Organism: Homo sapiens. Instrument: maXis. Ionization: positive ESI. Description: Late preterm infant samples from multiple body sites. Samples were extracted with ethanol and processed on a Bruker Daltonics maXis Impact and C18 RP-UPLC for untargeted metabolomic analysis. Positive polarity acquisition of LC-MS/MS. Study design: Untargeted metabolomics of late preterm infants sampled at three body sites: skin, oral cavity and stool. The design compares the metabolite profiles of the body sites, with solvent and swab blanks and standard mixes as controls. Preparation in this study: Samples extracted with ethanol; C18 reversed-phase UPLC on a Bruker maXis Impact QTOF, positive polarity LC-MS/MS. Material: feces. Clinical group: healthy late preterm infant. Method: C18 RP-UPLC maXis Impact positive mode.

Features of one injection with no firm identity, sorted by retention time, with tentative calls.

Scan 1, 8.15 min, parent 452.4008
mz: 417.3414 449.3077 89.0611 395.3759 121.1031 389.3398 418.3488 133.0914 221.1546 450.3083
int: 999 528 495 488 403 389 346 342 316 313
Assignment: By mass alone: 89.0611 C4H9O2+.

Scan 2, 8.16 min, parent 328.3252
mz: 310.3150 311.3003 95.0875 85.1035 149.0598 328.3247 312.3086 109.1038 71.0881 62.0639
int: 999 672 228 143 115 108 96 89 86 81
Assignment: Neutral losses: NH3 to 311.3003, H2O to 310.3150.

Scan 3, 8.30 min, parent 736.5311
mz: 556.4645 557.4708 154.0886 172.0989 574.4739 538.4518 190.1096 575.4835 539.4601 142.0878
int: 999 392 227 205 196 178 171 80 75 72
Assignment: Neutral losses: C6H12O6 to 556.4645. By mass alone: 142.0878 C7H12NO2+.

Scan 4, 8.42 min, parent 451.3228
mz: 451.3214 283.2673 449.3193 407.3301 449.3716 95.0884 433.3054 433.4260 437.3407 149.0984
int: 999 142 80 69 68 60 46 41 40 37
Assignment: Best ion formula, uncertain: C30H43O3+. This scan alone may not settle the call.

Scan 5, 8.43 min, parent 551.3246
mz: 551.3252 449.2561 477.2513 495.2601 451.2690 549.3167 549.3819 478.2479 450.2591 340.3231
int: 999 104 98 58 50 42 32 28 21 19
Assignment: C33H44FN2O4+; most likely C33H43FN2O4 as [M+H]+. No structure assigned. This scan alone may not settle the call.
Candidates for C33H43FN2O4 [M+H]+, with the chance of each: Cc1nc2c(cc(C3CCC(C)(C)CC3)n2C)c(-c2cc(F)c3c(c2C)CCCO3)c1C(OC(C)(C)C)C(=O)O (0.27); none of these (0.73)
Peak formulas, by exact mass: 551.3252: C33H44FN2O4+ (precursor); 477.2513: C29H34FN2O3+ (C4H10O lost)

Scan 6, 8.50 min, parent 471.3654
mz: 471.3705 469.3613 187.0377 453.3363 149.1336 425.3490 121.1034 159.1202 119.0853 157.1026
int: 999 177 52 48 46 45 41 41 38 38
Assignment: By mass alone: 149.1336 C11H17+.

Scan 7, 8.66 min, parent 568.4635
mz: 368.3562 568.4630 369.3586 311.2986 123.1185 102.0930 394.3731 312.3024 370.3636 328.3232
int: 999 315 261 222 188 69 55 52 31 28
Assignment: C33H62NO6+; most likely C33H61NO6 as [M+H]+. No structure assigned.
Candidates for C33H61NO6 [M+H]+, with the chance of each: CCCCCCCCCCCCCCCCCC(=O)OCCN1C(C)(C)CC(OC(=O)CCC(=O)O)CC1(C)C (in silico) (0.22); none of these (0.78)
Peak formulas, by exact mass: 568.4630: C33H62NO6+ (precursor); 368.3562: C23H46NO2+; 123.1185: C9H15+

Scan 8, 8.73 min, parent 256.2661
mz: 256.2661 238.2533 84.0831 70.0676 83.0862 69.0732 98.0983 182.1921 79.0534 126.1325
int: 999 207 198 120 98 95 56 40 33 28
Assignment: Ion formula C16H34NO+; adduct and structure open. This scan alone may not settle the call.

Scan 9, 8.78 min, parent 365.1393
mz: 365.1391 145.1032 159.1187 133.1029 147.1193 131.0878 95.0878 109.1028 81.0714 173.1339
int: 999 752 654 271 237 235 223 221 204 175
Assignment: Best ion formula, uncertain: C20H22NaO5+. This scan alone may not settle the call. Much of the strong signal is not assigned to this ion.

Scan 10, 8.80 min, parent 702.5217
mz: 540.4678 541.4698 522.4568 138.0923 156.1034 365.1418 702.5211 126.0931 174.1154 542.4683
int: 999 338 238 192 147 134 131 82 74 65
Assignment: Neutral losses: C6H10O5 to 540.4678, C6H12O6 to 522.4568. By mass alone: 156.1034 C8H14NO2+.

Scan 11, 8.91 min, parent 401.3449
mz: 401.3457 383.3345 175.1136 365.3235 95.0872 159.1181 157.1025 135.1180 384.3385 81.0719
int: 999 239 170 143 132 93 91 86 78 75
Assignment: Tentatively 7-Oxocholesterol, CC(C)CCCC(C)C1CCC2C3C(=O)C=C4CC(O)CCC4(C)C3CCC12C or a related isomer (C27H44O2, [M+H]+).
Candidates for C27H44O2 [M+H]+, with the chance of each: 7-Oxocholesterol, CC(C)CCCC(C)C1CCC2C3C(=O)C=C4CC(O)CCC4(C)C3CCC12C (0.12); CC(C)CCCC(C)C1CCC2C3C(C=O)=C4CC(O)CCC4(C)C3CCC12C (0.05); CC1=C(C=CC2=CCCC3(C)C2CCC3C(C)CCCC(C)C)CC(O)CC1O (0.04); none of these (0.79)
Peak formulas, by exact mass: 401.3457: C27H45O2+ (precursor); 383.3345: C27H43O+ (H2O lost); 365.3235: C27H41+ (2 H2O lost); 175.1136: C12H15O+; 159.1181: C12H15+; 157.1025: C12H13+; 135.1180: C10H15+

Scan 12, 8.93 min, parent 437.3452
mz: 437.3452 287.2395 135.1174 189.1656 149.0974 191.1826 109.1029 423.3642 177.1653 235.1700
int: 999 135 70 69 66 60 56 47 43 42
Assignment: C30H45O2+; most likely C30H44O2 as [M+H]+. No structure assigned. This scan alone may not settle the call.
Candidates for C30H44O2 [M+H]+, with the chance of each: CC1CCC2(C)CCC3(C)C(=CC(=O)C4C5(C)C=CC(=O)C(C)(C)C5CCC43C)C2C1C (in silico) (0.10); CC1(C)CCC2(C)CCC3(C)C(=CC(=O)C4C5(C)C=CC(=O)C(C)(C)C5CCC43C)C2C1 (in silico) (0.09); none of these (0.81)
Peak formulas, by exact mass: 437.3452: C30H45O2+ (precursor); 287.2395: C20H31O+; 235.1700: C15H23O2+; 189.1656: C14H21+; 177.1653: C13H21+; 149.0974: C10H13O+; 135.1174: C10H15+

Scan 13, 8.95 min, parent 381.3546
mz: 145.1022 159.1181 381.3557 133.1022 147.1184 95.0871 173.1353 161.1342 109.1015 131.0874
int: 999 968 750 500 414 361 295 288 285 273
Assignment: C28H45+; most likely C28H48O2 as [M+H-2H2O]+. No structure assigned.
Peak formulas, by exact mass: 381.3557: C28H45+ (precursor); 161.1342: C12H17+; 159.1181: C12H15+; 147.1184: C11H15+; 145.1022: C11H13+; 133.1022: C10H13+; 109.1015: C8H13+; 95.0871: C7H11+

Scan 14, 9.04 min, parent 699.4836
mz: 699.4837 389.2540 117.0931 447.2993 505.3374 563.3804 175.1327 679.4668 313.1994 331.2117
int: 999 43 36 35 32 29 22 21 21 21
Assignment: Unknown.

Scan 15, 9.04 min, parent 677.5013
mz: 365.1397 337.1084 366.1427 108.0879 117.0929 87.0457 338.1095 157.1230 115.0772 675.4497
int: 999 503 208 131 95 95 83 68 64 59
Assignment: Best ion formula, uncertain: C37H70N2NaO7+. This scan alone may not settle the call.

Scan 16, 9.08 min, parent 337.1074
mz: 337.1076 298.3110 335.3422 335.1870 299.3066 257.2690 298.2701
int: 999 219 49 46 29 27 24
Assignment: Best ion formula, uncertain: C18H18NaO5+. This scan alone may not settle the call.

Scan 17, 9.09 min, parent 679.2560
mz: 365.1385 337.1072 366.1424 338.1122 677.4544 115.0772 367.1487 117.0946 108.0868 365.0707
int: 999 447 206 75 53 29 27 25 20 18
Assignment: Candidate ion formulas, none certain: C31H44NaO15+ 0.25.

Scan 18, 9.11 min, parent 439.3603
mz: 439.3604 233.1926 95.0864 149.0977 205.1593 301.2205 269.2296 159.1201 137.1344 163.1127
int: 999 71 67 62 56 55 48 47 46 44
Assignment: Best ion formula, uncertain: C30H47O2+.
Peak formulas, by exact mass: 439.3604: C30H47O2+ (precursor); 205.1593: C14H21O+; 163.1127: C11H15O+; 149.0977: C10H13O+; 95.0864: C7H11+

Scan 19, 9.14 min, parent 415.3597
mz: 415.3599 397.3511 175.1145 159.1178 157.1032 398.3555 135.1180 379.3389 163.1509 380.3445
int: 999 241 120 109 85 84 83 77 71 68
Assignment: C28H47O2+; most likely C28H46O2 as [M+H]+. No structure assigned. This scan alone may not settle the call.
Candidates for C28H46O2 [M+H]+, with the chance of each: CC(C)C(C)CCC(C)C1CCC2C3C(C=O)=C4CC(O)CCC4(C)C3CCC12C (0.21); C=C1C(=CC=C2CCCC3(C)C2CCC3C(C)CCC(C)C(C)C)CC(O)CC1O (0.20); CCC(CCCC1CCC2C3C(=O)C=C4CC(O)CCC4(C)C3CCC12C)C(C)C (0.05); CC(CCCC(C)(C)C)C1CCC2C3C(=O)C=C4CC(O)CCC4(C)C3CCC12C (0.04); 7-Ketocampesterol, CC(C)C(C)CCC(C)C1CCC2C3C(=O)C=C4CC(O)CCC4(C)C3CCC12C (0.03); none of these (0.47)
Peak formulas, by exact mass: 415.3599: C28H47O2+ (precursor); 379.3389: C28H43+ (2 H2O lost); 159.1178: C12H15+; 135.1180: C10H15+

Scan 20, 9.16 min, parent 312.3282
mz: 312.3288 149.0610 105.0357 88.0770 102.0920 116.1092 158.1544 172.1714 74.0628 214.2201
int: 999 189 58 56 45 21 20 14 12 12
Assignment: C20H42NO+; most likely C20H41NO as [M+H]+. No structure assigned.

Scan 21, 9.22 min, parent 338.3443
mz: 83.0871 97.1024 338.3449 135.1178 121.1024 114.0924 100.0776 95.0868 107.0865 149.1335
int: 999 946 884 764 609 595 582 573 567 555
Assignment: Tentatively the lipid FA 22:1 amide (C22H43NO, [M+H]+).
Peak formulas, by exact mass: 338.3449: C22H44NO+ (precursor); 149.1335: C11H17+; 135.1178: C10H15+; 121.1024: C9H13+; 114.0924: C6H12NO+; 107.0865: C8H11+; 97.1024: C7H13+; 95.0868: C7H11+; 83.0871: C6H11+

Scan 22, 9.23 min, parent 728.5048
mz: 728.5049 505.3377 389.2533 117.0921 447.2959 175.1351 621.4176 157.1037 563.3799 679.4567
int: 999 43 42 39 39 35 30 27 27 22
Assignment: By mass alone: 117.0921 C6H13O2+.

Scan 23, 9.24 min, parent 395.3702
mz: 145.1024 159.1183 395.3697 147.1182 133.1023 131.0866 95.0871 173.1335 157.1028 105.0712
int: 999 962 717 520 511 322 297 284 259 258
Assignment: Best ion formula, uncertain: C29H47+.
Candidates, with the chance of each: Ikshusterol, CCC(CCC(C)C1CCC2C3C(O)C=C4CC(O)CCC4(C)C3CCC12C)C(C)C as [M+H-2H2O]+ (0.19); Stigmast-4-ene-3,6-diol, CCC(CCC(C)C1CCC2C3CC(O)C4=CC(O)CCC4(C)C3CCC12C)C(C)C as [M+H-2H2O]+ (0.04); CCC(CCC(C)C1CCC2C3C=CC4=CC=CCC4(C)C3CCC12C)C(C)C as [M+H]+ (0.04); none of these (0.73)
Peak formulas, by exact mass: 395.3697: C29H47+ (precursor); 173.1335: C13H17+; 159.1183: C12H15+; 157.1028: C12H13+; 147.1182: C11H15+; 145.1024: C11H13+; 133.1023: C10H13+; 131.0866: C10H11+; 105.0712: C8H9+; 95.0871: C7H11+

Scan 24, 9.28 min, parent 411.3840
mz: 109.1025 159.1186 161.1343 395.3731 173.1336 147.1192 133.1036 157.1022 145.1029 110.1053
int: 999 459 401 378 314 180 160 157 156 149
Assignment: Ion formula C26H51O3+; adduct and structure open. This scan alone may not settle the call.

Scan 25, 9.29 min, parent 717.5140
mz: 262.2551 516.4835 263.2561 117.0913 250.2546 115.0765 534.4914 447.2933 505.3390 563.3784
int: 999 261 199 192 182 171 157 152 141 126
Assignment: By mass alone: 115.0765 C6H11O2+.

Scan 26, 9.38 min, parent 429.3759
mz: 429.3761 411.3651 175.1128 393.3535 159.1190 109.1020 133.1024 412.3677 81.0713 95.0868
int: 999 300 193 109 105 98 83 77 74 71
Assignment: C29H49O2+; most likely C29H48O2 as [M+H]+. No structure assigned.
Candidates for C29H48O2 [M+H]+, with the chance of each: CCC(CCC(C)C1CCC2C3C(=O)C=C4CC(O)CCC4(C)C3CCC12C)C(C)C (0.12); CCC(CCC(C)C1CCC2C3C(C=O)=C4CC(O)CCC4(C)C3CCC12C)C(C)C (0.08); Stigmastane-3,6-dione, CCC(CCC(C)C1CCC2C3CC(=O)C4CC(=O)CCC4(C)C3CCC12C)C(C)C (0.04); none of these (0.76)
Peak formulas, by exact mass: 429.3761: C29H49O2+ (precursor); 411.3651: C29H47O+ (H2O lost); 393.3535: C29H45+ (2 H2O lost); 175.1128: C12H15O+; 133.1024: C10H13+; 109.1020: C8H13+; 95.0868: C7H11+; 81.0713: C6H9+

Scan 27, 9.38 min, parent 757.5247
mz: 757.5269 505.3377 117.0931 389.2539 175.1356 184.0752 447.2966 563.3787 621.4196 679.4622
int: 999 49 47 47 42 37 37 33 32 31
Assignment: Best ion formula, uncertain: C42H75N2NaO6P+. Another ion of the same compound would help confirm this.

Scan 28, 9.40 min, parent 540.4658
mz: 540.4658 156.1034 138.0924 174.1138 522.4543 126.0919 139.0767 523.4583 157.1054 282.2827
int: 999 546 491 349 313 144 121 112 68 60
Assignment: Likely the lipid Cer 32:2;O4 (C32H61NO5, [M+H]+).
Peak formulas, by exact mass: 540.4658: C32H62NO5+ (precursor); 522.4543: C32H60NO4+ (H2O lost); 174.1138: C8H16NO3+; 156.1034: C8H14NO2+; 139.0767: C8H11O2+; 138.0924: C8H12NO+; 126.0919: C7H12NO+

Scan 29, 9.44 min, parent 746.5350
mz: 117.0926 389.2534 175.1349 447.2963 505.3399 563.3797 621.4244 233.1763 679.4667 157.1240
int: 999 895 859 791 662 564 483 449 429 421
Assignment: By mass alone: 117.0926 C6H13O2+.

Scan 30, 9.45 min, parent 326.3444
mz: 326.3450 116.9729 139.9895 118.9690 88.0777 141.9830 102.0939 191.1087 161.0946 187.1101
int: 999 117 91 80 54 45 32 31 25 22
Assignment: Best ion formula, uncertain: C21H44NO+. This scan alone may not settle the call.

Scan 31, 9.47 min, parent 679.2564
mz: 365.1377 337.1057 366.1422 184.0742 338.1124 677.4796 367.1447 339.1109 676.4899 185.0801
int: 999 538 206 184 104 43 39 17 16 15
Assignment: Candidate ion formulas, none certain: C31H44NaO15+ 0.12.

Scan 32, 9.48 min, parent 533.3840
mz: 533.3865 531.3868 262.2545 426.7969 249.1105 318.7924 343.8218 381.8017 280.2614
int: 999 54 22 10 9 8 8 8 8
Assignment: Best ion formula, uncertain: C30H54NaO6+. Another ion of the same compound would help confirm this.

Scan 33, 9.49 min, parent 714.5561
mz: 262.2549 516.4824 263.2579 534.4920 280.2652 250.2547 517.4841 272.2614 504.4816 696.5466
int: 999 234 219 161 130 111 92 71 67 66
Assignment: Tentatively the lipid HexCer 34:2;O3 (C40H75NO9, [M+H]+).
Peak formulas, by exact mass: 696.5466: C40H74NO8+ (H2O lost); 534.4920: C34H64NO3+; 516.4824: C34H62NO2+; 504.4816: C33H62NO2+; 280.2652: C18H34NO+; 262.2549: C18H32N+; 250.2547: C17H32N+

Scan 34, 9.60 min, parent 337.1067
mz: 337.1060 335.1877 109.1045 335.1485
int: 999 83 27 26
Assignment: Best ion formula, uncertain: C18H18NaO5+. This scan alone may not settle the call.
